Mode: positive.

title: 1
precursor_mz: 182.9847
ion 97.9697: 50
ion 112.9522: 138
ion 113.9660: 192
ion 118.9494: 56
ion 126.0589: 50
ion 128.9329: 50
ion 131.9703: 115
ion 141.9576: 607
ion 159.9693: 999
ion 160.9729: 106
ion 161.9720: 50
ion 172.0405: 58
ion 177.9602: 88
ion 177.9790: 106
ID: Likely inorganic or metal-containing ion. Eluted at 24 s.

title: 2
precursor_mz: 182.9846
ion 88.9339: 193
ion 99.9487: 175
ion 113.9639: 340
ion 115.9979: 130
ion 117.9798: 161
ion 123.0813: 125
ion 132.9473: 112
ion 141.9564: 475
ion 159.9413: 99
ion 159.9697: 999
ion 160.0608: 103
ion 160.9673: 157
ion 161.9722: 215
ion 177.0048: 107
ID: Likely inorganic or metal-containing ion. This scan alone may not settle the call. Eluted at 55 s.

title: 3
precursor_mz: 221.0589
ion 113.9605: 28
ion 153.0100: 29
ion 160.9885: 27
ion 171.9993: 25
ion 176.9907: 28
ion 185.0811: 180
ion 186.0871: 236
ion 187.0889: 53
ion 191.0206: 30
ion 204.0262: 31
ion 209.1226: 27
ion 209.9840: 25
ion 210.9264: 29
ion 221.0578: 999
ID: Ion formula C10H10ClN4+; adduct and structure open. This scan alone may not settle the call. Eluted at 76 s.

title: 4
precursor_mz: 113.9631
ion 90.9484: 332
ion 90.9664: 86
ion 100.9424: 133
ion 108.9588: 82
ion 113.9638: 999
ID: Likely inorganic or metal-containing ion. Eluted at 80 s.

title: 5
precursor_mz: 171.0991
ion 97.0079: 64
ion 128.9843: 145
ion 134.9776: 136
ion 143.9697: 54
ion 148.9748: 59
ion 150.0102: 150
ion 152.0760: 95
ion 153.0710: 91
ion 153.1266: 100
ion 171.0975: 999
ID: Ion formula C7H16NaO3+; adduct and structure open. Another ion of the same compound would help confirm this. Eluted at 98 s.

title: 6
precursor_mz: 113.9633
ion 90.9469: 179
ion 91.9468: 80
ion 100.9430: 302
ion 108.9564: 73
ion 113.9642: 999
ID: Likely iron adduct ion: FeC2H4NO+. This scan alone may not settle the call. Eluted at 113 s.

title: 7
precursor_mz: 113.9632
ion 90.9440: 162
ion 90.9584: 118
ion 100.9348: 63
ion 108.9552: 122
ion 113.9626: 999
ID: Likely inorganic or metal-containing ion. This scan alone may not settle the call. Eluted at 145 s.

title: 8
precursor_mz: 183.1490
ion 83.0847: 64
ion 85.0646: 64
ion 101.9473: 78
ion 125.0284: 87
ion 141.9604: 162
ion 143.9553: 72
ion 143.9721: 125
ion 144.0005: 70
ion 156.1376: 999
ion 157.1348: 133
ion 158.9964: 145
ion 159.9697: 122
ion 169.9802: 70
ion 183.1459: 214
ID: Ion formula C10H19N2O+; adduct and structure open. This scan alone may not settle the call. Eluted at 176 s.
Assigned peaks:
- 83.0847: C6H11+ loss of C4H8N2O
- 85.0646: C5H9O+ loss of C5H10N2
- 156.1376: C9H18NO+ loss of HCN

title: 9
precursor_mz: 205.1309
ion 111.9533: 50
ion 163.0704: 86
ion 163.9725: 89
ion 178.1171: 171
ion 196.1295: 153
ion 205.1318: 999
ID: Ion formula C10H18N2NaO+; adduct and structure open. This scan alone may not settle the call. Eluted at 177 s.

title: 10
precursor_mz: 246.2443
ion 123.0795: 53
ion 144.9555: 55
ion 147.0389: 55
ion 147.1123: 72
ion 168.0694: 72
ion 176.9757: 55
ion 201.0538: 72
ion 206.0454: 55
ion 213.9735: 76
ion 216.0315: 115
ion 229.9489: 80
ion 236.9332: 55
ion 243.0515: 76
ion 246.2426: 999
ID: Tentative composition C14H32NO2+. This scan alone may not settle the call. Eluted at 253 s.

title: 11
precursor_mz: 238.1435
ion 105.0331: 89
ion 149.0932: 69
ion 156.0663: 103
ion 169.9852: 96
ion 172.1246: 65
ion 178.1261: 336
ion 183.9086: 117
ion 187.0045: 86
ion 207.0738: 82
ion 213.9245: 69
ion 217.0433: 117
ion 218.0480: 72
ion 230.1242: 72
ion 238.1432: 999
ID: Ion formula C13H20NO3+; adduct and structure open. This scan alone may not settle the call. Eluted at 281 s.

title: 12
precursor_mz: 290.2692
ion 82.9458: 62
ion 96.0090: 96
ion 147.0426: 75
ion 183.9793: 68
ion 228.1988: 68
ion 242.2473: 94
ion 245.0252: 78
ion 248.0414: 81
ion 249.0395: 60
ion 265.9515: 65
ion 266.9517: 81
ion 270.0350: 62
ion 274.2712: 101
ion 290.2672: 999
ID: Tentative composition C16H36NO3+. Eluted at 329 s.

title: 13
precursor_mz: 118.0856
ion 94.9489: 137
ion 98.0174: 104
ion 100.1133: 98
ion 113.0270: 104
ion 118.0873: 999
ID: Tentative composition C5H12NO2+. Eluted at 346 s.

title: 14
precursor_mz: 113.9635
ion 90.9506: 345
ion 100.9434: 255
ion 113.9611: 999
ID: Likely inorganic or metal-containing ion. This scan alone may not settle the call. Eluted at 362 s.

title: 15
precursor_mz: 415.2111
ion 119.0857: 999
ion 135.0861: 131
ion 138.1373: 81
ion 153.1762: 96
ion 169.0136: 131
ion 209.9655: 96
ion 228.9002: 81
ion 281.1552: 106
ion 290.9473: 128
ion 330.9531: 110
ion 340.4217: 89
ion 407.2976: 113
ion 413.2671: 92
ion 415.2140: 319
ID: Tentative composition C24H31O6+. Eluted at 371 s.
Assigned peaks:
- 119.0857: C9H11+
- 169.0136: C7H5O5+
- 415.2140: C24H31O6+ (precursor)
Candidates, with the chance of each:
- Schizandrin, COc1cc2c(c(OC)c1OC)-c1c(cc(OC)c(OC)c1OC)CC(C)(O)C(C)C2 as [M+H-H2O]+, p=0.26
- Dimethyldibenzylidene sorbitol, Cc1ccc(C2OC3COC(c4ccc(C)c(C)c4)OC3C(C(O)CO)O2)cc1C as [M+H]+, p=0.05
- none of these, p=0.69

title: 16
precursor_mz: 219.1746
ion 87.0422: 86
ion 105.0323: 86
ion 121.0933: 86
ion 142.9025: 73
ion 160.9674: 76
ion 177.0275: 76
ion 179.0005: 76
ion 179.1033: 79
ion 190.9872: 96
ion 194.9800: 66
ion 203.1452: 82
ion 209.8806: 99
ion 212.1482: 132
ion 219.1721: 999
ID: Tentative composition C15H23O+. This scan alone may not settle the call. Eluted at 457 s.

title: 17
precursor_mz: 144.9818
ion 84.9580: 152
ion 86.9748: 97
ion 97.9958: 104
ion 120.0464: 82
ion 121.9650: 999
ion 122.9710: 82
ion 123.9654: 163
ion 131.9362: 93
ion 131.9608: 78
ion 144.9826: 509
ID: Likely inorganic or metal-containing ion. Eluted at 521 s.

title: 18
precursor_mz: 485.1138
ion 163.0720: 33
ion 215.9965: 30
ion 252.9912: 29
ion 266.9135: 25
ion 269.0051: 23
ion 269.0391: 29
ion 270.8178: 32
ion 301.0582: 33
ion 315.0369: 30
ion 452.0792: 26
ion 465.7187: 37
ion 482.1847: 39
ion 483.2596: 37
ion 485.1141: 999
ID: Tentative composition C23H21F3N2NaO3S+. Another ion of the same compound would help confirm this. Eluted at 556 s.

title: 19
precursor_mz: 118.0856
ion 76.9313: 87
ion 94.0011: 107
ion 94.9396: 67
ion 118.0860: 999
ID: Tentative composition C5H12NO2+. Eluted at 581 s.

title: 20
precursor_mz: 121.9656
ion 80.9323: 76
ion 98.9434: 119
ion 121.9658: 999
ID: Likely inorganic or metal-containing ion. This scan alone may not settle the call. Eluted at 584 s.

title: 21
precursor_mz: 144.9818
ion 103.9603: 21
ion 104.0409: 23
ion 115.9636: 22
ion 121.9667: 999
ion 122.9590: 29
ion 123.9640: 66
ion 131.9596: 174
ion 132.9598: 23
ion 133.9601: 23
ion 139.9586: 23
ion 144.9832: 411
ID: Likely inorganic or metal-containing ion. Eluted at 597 s.

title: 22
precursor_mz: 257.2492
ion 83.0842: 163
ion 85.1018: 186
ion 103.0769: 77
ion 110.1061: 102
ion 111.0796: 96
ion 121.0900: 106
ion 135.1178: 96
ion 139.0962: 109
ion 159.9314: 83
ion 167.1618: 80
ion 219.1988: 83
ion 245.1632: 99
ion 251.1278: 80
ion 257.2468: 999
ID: Ion formula C16H33O2+; adduct and structure open. This scan alone may not settle the call. Eluted at 609 s.

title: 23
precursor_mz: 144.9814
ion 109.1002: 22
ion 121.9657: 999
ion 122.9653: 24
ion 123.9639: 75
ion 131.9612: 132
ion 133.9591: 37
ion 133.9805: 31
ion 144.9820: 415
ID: Likely inorganic or metal-containing ion. Eluted at 628 s.

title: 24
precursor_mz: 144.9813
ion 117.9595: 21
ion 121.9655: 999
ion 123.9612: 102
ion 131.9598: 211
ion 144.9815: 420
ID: Likely inorganic or metal-containing ion. Eluted at 663 s.

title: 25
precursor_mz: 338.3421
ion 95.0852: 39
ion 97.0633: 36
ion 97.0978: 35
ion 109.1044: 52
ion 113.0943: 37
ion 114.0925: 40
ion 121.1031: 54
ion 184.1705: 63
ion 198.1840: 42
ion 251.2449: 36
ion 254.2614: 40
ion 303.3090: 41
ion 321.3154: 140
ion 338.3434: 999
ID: Probably FA 22:1 amide, C22H43NO, as [M+H]+. Eluted at 684 s.

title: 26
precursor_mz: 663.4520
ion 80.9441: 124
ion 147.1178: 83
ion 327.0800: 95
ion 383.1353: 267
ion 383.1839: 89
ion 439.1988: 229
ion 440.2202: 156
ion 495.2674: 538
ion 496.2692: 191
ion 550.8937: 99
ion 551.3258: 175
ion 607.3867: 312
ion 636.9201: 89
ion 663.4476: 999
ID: Likely formula C42H63O4P ([M+H]+, ion C42H64O4P+). Eluted at 691 s.

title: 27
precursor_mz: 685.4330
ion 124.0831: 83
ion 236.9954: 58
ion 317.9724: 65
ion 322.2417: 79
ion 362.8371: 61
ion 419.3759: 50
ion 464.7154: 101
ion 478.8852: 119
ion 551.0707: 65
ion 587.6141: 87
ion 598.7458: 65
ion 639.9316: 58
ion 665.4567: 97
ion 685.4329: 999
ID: Ion formula C42H63NaO4P+; adduct and structure open. Another ion of the same compound would help confirm this. Eluted at 694 s.

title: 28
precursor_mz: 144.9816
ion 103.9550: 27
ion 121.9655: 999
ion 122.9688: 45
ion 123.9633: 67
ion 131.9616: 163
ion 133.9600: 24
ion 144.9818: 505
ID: Likely inorganic or metal-containing ion. Eluted at 701 s.

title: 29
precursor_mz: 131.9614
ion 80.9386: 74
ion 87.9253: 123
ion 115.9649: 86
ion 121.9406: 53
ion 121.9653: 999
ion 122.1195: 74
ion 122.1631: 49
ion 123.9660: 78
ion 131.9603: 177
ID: Likely inorganic or metal-containing ion. This scan alone may not settle the call. Eluted at 737 s.

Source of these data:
Instrument: maXis 4G
Run type: blank
Title: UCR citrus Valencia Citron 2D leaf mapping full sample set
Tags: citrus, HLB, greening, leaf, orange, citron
